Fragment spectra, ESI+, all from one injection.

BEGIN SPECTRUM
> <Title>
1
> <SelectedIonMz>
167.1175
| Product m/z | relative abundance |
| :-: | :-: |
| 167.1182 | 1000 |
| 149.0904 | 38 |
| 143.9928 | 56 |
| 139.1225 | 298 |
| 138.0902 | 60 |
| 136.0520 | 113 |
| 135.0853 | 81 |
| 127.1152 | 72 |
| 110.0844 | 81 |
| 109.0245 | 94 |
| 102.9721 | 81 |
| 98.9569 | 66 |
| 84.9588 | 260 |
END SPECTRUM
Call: Ion formula probably C9H15N2O+. tR 10.9 min.

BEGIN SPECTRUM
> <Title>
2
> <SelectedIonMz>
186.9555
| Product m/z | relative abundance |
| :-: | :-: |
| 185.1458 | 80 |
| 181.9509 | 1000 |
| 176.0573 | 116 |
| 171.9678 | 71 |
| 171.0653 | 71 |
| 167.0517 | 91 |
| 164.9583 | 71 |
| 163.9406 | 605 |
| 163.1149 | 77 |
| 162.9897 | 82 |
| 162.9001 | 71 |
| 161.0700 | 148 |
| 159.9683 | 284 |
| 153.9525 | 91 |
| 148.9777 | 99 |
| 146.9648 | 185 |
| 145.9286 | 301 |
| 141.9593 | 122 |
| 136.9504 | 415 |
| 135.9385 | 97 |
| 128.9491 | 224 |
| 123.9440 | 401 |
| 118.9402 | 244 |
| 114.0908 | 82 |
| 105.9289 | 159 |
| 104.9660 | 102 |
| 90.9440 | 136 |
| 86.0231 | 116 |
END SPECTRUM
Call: Reads as inorganic or metal-containing ion. tR 10.9 min.

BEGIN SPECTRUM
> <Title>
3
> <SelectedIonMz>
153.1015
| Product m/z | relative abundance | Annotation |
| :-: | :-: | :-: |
| 153.1022 | 1000 | C8H13N2O+ (precursor) |
| 137.1245 | 8 |  |
| 136.0910 | 23 |  |
| 135.0912 | 223 | C8H11N2+ (H2O lost) |
| 134.9367 | 16 |  |
| 133.0697 | 17 |  |
| 128.9883 | 13 |  |
| 127.1214 | 21 |  |
| 127.0410 | 18 |  |
| 124.0916 | 27 |  |
| 123.0904 | 184 | C7H11N2+ (CH2O lost) |
| 122.0849 | 71 |  |
| 113.9610 | 29 |  |
| 110.0814 | 49 |  |
| 108.0847 | 24 |  |
| 107.0672 | 17 |  |
| 96.0796 | 20 | C6H10N+ (C2H3NO lost) |
| 82.0633 | 17 |  |
| 80.9883 | 11 |  |
END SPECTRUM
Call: C8H13N2O+; most likely C8H12N2O as [M+H]+. No structure assigned. This scan alone may not settle the call. tR 10.9 min.

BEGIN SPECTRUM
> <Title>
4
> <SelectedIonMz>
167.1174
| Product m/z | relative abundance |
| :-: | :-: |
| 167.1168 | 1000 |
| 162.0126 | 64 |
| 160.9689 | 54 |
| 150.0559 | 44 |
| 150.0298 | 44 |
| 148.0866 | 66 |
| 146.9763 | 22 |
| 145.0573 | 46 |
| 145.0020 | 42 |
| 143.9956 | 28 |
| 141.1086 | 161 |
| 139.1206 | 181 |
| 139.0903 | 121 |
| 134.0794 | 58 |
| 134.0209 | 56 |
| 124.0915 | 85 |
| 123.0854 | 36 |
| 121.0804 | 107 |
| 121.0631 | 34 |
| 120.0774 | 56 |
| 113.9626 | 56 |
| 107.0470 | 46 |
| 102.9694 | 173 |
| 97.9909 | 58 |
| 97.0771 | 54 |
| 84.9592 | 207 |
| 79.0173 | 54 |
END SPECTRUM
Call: Ion formula probably C9H15N2O+. This scan alone may not settle the call. tR 11.1 min.

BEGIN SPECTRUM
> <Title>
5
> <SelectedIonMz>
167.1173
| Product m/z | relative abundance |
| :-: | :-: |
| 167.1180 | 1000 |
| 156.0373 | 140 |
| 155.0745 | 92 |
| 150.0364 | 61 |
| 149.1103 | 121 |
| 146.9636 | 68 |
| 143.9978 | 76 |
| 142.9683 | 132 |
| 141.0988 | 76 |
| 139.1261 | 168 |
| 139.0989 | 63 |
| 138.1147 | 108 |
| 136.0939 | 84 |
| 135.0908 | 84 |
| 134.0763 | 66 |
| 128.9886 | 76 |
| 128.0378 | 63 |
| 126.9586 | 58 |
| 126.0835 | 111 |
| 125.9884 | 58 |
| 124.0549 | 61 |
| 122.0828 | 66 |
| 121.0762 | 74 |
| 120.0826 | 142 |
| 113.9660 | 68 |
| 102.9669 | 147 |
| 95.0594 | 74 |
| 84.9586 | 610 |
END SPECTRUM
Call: Ion formula probably C9H15N2O+. This scan alone may not settle the call. tR 11.1 min.

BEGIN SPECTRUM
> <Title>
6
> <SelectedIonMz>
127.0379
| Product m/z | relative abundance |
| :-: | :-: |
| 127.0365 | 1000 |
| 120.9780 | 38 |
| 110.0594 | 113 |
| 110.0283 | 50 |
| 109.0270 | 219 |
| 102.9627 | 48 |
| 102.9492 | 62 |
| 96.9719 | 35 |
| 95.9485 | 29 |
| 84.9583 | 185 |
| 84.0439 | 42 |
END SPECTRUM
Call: Reads as inorganic or metal-containing ion. This scan alone may not settle the call. tR 11.0 min.

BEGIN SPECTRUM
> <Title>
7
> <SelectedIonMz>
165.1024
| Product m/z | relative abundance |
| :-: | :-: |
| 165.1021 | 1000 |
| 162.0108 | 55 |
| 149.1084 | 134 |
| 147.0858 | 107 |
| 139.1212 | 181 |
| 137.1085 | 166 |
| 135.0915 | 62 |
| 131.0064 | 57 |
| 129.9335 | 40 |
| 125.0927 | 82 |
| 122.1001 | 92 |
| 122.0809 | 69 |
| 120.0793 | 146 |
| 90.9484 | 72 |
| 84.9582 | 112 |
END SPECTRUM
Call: Ion formula probably C9H13N2O+. This scan alone may not settle the call. tR 11.1 min.

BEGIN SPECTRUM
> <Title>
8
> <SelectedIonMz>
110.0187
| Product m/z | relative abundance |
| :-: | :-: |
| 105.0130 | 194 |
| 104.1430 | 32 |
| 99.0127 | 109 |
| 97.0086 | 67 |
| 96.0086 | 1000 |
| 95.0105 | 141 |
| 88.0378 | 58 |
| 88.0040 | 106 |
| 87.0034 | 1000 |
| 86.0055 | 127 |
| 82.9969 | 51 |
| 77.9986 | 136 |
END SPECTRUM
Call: Reads as magnesium adduct ion (MgC2H7O2Na+). tR 11.0 min.

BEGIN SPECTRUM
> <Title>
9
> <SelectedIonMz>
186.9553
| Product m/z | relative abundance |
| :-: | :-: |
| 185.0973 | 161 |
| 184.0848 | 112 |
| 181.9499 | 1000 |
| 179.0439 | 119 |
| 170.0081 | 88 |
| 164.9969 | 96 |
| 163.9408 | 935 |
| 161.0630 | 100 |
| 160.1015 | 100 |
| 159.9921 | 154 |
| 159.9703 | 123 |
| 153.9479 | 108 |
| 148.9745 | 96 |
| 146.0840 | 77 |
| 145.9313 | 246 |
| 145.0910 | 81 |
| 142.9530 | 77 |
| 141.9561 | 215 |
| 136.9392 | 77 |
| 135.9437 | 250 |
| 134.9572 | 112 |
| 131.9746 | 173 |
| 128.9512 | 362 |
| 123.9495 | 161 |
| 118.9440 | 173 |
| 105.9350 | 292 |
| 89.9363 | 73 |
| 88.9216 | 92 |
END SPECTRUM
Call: Reads as inorganic or metal-containing ion. tR 10.9 min.

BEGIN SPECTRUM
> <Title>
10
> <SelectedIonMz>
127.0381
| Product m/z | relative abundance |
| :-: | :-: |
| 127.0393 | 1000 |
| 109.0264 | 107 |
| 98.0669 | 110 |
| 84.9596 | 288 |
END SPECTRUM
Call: Reads as inorganic or metal-containing ion. This scan alone may not settle the call. tR 11.0 min.

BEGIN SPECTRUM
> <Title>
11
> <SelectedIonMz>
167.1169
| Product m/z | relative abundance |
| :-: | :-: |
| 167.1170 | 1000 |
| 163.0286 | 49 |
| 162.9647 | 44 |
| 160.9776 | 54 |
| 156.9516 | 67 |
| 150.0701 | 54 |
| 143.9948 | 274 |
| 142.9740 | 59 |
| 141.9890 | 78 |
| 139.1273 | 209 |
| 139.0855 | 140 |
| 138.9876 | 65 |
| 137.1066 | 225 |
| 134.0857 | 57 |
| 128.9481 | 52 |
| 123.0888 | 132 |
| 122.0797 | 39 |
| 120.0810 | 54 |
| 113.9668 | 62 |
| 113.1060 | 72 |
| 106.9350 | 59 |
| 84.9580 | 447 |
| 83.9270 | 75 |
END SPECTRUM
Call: Ion formula probably C9H15N2O+. This scan alone may not settle the call. tR 11.0 min.

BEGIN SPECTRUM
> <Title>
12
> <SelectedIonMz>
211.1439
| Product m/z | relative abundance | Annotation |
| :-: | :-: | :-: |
| 211.1437 | 1000 | C11H19N2O2+ (precursor) |
| 209.1300 | 16 |  |
| 189.0142 | 20 |  |
| 184.1428 | 16 |  |
| 183.1511 | 28 |  |
| 178.0475 | 18 |  |
| 166.0527 | 12 |  |
| 162.0125 | 15 |  |
| 155.1506 | 16 |  |
| 154.0743 | 58 |  |
| 153.0670 | 36 |  |
| 140.1414 | 12 |  |
| 138.1268 | 18 | C9H16N+ (C2H3NO2 lost) |
| 137.0549 | 14 |  |
| 133.9019 | 14 |  |
| 127.0869 | 30 | C6H11N2O+ (C5H8O lost) |
| 125.0686 | 18 |  |
| 114.0986 | 21 |  |
| 113.0697 | 21 | C5H9N2O+ (C6H10O lost) |
| 109.1020 | 21 |  |
| 105.9349 | 18 |  |
| 100.0798 | 16 |  |
| 99.9087 | 10 |  |
| 99.0868 | 12 |  |
| 98.0599 | 84 | C5H8NO+ |
| 93.0685 | 25 | C7H9+ |
| 86.0953 | 224 | C5H12N+ |
| 82.0461 | 9 |  |
END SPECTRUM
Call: Tentatively Cyclo(proline-leucine), CC(C)CC1NC(=O)C2CCCN2C1=O or a related isomer (C11H18N2O2, [M+H]+). Class: Carboxylic acids and derivatives. tR 11.0 min.
Candidates for C11H18N2O2 [M+H]+, with the chance of each: Cyclo(proline-leucine), CC(C)CC1NC(=O)C2CCCN2C1=O 0.25; CCCCC1NC(=O)C2CCCN2C1=O 0.05; other 0.70

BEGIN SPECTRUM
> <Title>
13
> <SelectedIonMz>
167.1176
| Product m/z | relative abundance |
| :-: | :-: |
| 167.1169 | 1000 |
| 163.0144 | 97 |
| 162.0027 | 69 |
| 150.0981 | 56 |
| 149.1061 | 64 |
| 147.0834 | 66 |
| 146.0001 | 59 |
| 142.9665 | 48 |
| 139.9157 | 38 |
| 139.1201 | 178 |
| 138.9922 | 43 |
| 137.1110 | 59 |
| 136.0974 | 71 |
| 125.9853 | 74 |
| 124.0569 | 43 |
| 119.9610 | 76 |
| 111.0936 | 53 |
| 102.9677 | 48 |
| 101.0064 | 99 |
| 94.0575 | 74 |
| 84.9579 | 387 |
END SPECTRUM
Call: Composition C9H15N2O+; not identified further. This scan alone may not settle the call. tR 10.9 min.

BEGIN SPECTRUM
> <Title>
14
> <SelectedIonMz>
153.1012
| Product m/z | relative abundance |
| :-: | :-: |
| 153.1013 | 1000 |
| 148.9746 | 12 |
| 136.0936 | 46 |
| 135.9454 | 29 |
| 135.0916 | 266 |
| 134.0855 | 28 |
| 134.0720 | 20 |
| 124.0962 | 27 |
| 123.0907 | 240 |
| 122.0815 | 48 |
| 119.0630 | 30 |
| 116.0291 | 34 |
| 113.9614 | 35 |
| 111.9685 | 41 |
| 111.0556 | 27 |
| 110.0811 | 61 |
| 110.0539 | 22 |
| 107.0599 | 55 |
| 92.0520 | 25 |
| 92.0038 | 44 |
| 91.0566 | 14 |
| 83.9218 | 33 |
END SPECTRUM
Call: Mass differences fit CH2O to 123.0907, C2H6O to 107.0599. Fragments with one fitting formula: 123.0907 C7H11N2+, 107.0599 C6H7N2+. tR 10.9 min.

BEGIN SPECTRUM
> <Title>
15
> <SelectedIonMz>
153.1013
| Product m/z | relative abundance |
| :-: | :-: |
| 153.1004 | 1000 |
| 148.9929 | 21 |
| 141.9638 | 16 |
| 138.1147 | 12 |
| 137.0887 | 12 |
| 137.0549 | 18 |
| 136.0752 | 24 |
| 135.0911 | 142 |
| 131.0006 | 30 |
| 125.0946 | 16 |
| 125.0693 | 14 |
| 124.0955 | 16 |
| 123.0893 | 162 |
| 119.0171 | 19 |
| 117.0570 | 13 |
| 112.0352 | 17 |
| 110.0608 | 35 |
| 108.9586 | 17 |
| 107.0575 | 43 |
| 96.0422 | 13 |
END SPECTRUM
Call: Composition C8H13N2O+; not identified further. This scan alone may not settle the call. tR 10.9 min.

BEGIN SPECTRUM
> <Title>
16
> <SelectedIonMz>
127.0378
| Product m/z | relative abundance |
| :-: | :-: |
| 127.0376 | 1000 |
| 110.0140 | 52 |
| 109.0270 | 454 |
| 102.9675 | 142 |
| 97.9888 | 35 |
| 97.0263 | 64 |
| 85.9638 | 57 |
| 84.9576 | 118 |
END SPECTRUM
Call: Reads as inorganic or metal-containing ion. This scan alone may not settle the call. tR 11.0 min.

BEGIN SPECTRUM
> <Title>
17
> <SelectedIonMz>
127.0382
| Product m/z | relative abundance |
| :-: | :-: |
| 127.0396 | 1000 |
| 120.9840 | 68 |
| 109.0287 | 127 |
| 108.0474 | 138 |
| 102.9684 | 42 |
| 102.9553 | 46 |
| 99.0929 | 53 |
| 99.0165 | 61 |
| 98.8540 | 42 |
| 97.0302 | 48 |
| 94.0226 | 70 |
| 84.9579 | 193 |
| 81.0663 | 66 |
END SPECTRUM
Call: Ion formula probably C6H7O3+. This scan alone may not settle the call. tR 11.0 min.

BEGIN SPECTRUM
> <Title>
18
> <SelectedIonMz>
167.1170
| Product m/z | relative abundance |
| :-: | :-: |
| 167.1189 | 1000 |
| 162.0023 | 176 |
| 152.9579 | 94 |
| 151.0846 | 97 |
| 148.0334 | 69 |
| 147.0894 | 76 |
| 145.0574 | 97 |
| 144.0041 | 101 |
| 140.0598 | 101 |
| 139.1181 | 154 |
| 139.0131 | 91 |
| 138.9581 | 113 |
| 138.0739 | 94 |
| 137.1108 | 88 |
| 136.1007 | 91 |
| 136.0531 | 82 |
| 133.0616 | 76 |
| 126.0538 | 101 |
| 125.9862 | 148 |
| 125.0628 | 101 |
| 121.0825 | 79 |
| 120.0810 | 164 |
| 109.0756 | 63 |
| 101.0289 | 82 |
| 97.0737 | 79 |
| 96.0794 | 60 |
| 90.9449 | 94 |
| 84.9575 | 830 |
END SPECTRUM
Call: Fragments with one fitting formula: 109.0756 C6H9N2+. tR 11.1 min.

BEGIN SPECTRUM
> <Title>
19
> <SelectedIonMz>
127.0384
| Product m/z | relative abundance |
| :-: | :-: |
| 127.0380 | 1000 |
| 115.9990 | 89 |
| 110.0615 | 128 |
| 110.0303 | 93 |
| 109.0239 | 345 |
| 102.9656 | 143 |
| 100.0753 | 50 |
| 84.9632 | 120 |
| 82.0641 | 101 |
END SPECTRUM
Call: Ion formula probably C6H7O3+. This scan alone may not settle the call. tR 11.1 min.

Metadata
MS platform: maXis 4G
Run type: blank
Dataset: AMG Bloom Attack
